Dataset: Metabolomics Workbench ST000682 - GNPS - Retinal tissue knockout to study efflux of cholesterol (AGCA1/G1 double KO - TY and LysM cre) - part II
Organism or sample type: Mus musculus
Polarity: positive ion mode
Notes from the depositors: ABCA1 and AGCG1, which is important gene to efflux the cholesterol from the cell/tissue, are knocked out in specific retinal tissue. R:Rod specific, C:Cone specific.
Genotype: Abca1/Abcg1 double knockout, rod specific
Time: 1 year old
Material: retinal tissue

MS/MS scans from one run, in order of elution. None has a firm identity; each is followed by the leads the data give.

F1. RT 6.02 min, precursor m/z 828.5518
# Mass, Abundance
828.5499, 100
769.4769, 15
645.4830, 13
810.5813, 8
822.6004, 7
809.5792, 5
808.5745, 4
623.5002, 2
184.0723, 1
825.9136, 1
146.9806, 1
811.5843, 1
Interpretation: Likely the lipid PC 38:6 (C46H80NO8P, [M+Na]+). This ion alone may not settle the call. Confidence 0.85.
Annotated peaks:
  828.5499 = C46H80NNaO8P+ precursor
  769.4769 = C43H71NaO8P+ loss of C3H9N

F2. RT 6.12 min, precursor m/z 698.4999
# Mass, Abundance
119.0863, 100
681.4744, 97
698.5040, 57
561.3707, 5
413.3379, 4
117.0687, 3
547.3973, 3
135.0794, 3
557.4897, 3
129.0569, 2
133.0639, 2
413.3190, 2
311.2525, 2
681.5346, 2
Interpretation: Ion formula probably C42H68NO7+. Confidence 0.58.
Annotated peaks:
  698.5040 = C42H68NO7+ precursor
  681.4744 = C42H65O7+ loss of NH3
  119.0863 = C9H11+
Possible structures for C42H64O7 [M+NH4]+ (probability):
  CCCCCCCCCCCCCCCCCC(=O)OCC(O)C1OC(c2ccc(C)c(C)c2)OC2COC(c3ccc(C)c(C)c3)OC21, p=0.14
  something else, p=0.86

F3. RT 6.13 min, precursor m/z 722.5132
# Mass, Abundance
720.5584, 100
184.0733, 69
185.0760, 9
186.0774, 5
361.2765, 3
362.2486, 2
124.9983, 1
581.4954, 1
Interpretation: Ion formula probably C41H73NO7P+.

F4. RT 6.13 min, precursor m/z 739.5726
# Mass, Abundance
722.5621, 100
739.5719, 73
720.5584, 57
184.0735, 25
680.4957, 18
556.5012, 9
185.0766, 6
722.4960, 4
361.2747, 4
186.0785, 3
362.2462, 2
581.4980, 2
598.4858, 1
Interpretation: Ion formula probably C40H81N2NaO6P+.

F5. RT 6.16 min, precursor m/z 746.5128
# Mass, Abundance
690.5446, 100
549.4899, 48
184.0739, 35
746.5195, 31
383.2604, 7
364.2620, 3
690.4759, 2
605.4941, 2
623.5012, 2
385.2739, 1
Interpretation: Ion formula probably C43H73NO7P+. A better scan would help confirm this.

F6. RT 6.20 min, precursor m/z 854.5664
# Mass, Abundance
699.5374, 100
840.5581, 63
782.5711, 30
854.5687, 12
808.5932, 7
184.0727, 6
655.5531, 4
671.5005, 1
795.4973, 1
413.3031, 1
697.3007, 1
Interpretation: Ion formula probably C50H81NO8P+. A better scan would help confirm this. Confidence 0.70.
Annotated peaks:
  854.5687 = C50H81NO8P+ precursor
  840.5581 = C49H79NO8P+ loss of CH2
  184.0727 = C5H15NO4P+

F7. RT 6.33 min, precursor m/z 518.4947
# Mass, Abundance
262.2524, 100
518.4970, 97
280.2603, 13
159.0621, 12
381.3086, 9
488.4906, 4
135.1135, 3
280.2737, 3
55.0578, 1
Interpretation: C34H64NO2+; most likely C34H65NO3 as [M+H-H2O]+. No structure assigned. A better scan would help confirm this. Confidence 0.93.
Annotated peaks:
  518.4970 = C34H64NO2+ precursor
  262.2524 = C18H32N+

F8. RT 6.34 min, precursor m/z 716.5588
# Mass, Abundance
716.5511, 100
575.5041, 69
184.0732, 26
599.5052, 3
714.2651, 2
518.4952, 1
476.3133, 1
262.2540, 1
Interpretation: Ranked ion formulas (unconfirmed): C40H79NO7P+, score 0.78. The first would be C40H78NO7P as [M+H]+. Under C40H79NO7P+: assigned ions: 599.5052 C39H67O4+, 575.5041 C37H67O4+, 184.0732 C5H15NO4P+.

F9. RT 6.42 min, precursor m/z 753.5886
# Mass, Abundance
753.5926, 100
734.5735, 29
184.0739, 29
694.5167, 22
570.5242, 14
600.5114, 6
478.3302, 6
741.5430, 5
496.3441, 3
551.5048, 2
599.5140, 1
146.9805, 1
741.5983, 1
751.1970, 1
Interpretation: Ion formula probably C41H83N2NaO6P+. Confidence 0.78.
Annotated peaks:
  753.5926 = C41H83N2NaO6P+ precursor
  694.5167 = C38H74NNaO6P+ loss of C3H9N

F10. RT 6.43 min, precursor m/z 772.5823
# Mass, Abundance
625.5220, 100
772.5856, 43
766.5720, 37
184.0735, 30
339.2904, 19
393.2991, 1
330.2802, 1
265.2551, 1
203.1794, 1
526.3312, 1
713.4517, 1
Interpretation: C43H83NO8P+; most likely C43H82NO8P as [M+H]+. No structure assigned. Confidence 0.88.
Annotated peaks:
  772.5856 = C43H83NO8P+ precursor
  625.5220 = C41H69O4+
  339.2904 = C21H39O3+
  184.0735 = C5H15NO4P+

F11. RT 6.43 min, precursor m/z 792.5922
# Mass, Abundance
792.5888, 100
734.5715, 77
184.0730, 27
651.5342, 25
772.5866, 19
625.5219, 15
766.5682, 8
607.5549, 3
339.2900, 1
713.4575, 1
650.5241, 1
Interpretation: Ion formula probably C46H83NO7P+.

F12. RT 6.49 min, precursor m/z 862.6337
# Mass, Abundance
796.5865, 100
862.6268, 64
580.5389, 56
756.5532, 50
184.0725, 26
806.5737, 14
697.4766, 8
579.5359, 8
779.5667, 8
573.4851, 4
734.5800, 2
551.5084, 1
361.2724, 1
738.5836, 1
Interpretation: Ion formula probably C50H89NO8P+. Confidence 0.51.
Annotated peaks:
  862.6268 = C50H89NO8P+ precursor
  806.5737 = C46H81NO8P+ loss of C4H8
  796.5865 = C45H83NO8P+ loss of C5H6
  756.5532 = C42H79NO8P+
  697.4766 = C39H70O8P+
  579.5359 = C37H71O4+
  184.0725 = C5H15NO4P+

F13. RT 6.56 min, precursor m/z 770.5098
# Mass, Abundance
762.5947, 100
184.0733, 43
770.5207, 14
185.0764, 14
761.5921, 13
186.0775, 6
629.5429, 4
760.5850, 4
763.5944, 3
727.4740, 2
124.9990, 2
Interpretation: Ion formula probably C45H73NO7P+. A better scan would help confirm this. Some main peaks are unassigned, so the spectrum may be mixed.

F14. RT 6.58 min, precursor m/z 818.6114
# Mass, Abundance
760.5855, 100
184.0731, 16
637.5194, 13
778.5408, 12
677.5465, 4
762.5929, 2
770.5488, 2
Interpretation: Ion formula probably C48H85NO7P+. A better scan would help confirm this. Some main peaks are unassigned, so the spectrum may be mixed.

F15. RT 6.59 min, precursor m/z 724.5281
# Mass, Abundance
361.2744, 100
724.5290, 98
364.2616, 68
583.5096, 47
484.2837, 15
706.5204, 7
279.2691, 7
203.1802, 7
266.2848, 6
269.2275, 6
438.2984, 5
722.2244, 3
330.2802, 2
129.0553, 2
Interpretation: A weak lead: PE O-36:5, C41H74NO7P, [M+H]+. Confidence 0.59.
Annotated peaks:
  724.5290 = C41H75NO7P+ precursor
  706.5204 = C41H73NO6P+ loss of H2O
  583.5096 = C39H67O3+
  484.2837 = C25H43NO6P+
  438.2984 = C21H45NO6P+
  361.2744 = C23H37O3+
  279.2691 = C19H35O+
  269.2275 = C20H29+
  266.2848 = C18H36N+
  203.1802 = C15H23+

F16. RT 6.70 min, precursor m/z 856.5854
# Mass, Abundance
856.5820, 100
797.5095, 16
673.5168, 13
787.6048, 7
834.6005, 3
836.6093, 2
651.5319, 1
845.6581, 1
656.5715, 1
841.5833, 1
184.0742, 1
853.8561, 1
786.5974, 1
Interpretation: C48H84NNaO8P+; most likely C48H84NO8P as [M+Na]+. No structure assigned. Likely class: Glycerophospholipids. Confidence 0.84.
Annotated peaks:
  856.5820 = C48H84NNaO8P+ precursor
  797.5095 = C45H75NaO8P+ loss of C3H9N

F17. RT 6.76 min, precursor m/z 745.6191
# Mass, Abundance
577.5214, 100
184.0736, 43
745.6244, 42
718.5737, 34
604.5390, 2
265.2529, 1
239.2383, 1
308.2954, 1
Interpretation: Ion formula C42H86N2O6P+; adduct and structure open.

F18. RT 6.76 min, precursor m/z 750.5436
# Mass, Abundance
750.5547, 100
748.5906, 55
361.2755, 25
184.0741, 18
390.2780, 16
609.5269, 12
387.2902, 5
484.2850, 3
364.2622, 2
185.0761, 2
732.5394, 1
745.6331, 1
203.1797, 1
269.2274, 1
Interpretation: Ion formula C43H77NO7P+; adduct and structure open. Likely class: Glycerophospholipids. Confidence 0.98.
Annotated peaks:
  609.5269 = C41H69O3+
  484.2850 = C25H43NO6P+
  387.2902 = C25H39O3+
  361.2755 = C23H37O3+
  184.0741 = C5H15NO4P+

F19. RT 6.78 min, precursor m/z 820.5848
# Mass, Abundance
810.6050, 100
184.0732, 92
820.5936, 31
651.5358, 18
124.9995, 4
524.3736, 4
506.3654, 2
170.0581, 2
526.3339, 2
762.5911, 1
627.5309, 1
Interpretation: Ion formula probably C47H83NO8P+. Confidence 0.89.
Annotated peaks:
  820.5936 = C47H83NO8P+ precursor
  184.0732 = C5H15NO4P+
  124.9995 = C2H6O4P+

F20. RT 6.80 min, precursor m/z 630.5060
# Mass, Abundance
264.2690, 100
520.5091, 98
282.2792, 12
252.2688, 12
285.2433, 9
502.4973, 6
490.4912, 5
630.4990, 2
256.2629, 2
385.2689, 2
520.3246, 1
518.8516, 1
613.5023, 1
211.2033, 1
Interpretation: Likely siloxane background ion. A better scan would help confirm this. Confidence 0.93.

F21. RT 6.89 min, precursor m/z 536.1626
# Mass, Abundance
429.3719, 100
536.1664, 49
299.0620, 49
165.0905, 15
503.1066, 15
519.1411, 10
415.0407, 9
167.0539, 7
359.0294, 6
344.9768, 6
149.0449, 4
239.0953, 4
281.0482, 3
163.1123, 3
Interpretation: Likely siloxane background ion. A better scan would help confirm this. Confidence 0.85.

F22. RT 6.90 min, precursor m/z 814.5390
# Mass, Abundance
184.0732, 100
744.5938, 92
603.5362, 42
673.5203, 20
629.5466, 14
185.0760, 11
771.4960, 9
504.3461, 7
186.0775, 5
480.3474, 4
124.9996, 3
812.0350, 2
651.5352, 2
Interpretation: Ion formula probably C45H78NNaO8P+. A better scan would help confirm this. Confidence 0.78.
Annotated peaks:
  771.4960 = C43H73NaO8P+ loss of C2H5N

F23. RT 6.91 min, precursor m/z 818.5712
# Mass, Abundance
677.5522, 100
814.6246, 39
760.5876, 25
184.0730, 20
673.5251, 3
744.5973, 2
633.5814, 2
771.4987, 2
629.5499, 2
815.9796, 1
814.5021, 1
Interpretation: Ion formula probably C47H81NO8P+. Likely class: Glycerophospholipids. Confidence 0.82.
Annotated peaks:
  677.5522 = C45H73O4+
  184.0730 = C5H15NO4P+

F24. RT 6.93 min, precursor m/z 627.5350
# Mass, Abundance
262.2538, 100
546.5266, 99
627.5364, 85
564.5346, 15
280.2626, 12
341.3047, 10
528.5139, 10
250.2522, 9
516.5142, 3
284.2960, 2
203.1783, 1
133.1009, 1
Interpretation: Ion formula probably C41H71O4+. The call may need more than this one scan. Some main peaks are unassigned, so the spectrum may be mixed.

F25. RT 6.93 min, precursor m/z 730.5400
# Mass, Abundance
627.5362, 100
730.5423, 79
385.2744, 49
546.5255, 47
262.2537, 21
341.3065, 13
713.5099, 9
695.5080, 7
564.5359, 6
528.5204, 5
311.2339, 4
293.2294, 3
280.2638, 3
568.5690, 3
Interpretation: Ion formula C47H72NO5+; adduct and structure open. A better scan would help confirm this.

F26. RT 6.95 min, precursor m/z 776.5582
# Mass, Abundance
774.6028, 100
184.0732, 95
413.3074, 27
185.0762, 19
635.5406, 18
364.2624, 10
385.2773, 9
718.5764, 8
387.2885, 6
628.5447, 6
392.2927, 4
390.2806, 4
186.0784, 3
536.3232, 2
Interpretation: Ion formula probably C45H79NO7P+. Likely class: Glycerophospholipids. A better scan would help confirm this. Confidence 0.80.
Annotated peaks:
  635.5406 = C43H71O3+
  413.3074 = C27H41O3+
  387.2885 = C25H39O3+
  184.0732 = C5H15NO4P+

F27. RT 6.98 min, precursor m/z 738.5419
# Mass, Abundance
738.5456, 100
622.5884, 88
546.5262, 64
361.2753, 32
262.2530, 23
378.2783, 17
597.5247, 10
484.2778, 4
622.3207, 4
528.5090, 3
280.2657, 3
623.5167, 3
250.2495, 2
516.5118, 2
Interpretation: Ion formula C42H77NO7P+; adduct and structure open. Confidence 0.99.
Annotated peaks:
  738.5456 = C42H77NO7P+ precursor
  597.5247 = C40H69O3+
  546.5262 = C36H68NO2+
  361.2753 = C23H37O3+
  262.2530 = C18H32N+

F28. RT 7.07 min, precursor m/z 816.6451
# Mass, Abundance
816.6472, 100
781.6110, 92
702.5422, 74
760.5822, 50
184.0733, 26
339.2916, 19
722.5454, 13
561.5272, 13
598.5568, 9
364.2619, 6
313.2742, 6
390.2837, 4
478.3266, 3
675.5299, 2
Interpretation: Likely the lipid PC 38:1 (C46H90NO8P, [M+H]+). A better scan would help confirm this. Confidence 0.83.
Annotated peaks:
  816.6472 = C46H91NO8P+ precursor
  781.6110 = C46H86O7P+ loss of H2O + NH3
  760.5822 = C42H83NO8P+ loss of C4H8
  702.5422 = C39H77NO7P+
  561.5272 = C37H69O3+
  313.2742 = C19H37O3+
  184.0733 = C5H15NO4P+

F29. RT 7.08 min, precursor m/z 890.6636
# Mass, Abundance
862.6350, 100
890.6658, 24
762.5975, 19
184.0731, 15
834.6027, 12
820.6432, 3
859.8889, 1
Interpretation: Ion formula probably C52H93NO8P+. A better scan would help confirm this. Confidence 0.69.
Annotated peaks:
  890.6658 = C52H93NO8P+ precursor
  862.6350 = C50H89NO8P+ loss of C2H4
  834.6027 = C48H85NO8P+ loss of C4H8
  184.0731 = C5H15NO4P+
